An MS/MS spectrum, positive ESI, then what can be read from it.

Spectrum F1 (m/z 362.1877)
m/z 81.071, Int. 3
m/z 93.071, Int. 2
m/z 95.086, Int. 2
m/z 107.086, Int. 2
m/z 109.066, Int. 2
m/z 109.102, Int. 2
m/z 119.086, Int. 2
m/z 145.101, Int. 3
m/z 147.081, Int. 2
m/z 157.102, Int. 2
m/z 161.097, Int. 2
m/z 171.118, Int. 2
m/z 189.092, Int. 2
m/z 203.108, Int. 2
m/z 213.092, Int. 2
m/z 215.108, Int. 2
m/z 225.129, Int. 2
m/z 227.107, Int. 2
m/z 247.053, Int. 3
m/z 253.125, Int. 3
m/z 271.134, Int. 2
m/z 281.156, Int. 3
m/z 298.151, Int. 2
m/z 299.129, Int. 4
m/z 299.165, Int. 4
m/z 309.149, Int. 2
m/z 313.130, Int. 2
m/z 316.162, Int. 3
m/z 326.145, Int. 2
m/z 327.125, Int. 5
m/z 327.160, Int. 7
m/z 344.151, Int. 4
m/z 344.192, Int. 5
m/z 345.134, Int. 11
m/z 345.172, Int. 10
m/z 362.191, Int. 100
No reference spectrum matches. No confident formula. Low-mass fragments fit 171.118 C13H15+, 157.102 C12H13+, 119.086 C9H11+, 109.102 C8H13+, 109.066 C7H9O+, 107.086 C8H11+, 95.086 C7H11+, 93.071 C7H9+, 81.071 C6H9+. Elutes at 389 s.

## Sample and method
MS platform: Q Exactive
Preparation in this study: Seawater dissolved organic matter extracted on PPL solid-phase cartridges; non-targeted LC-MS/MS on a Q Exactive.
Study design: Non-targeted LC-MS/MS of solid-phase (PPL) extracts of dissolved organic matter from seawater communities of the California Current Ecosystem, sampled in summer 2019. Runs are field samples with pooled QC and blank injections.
Sample: run type: pooled QC
Data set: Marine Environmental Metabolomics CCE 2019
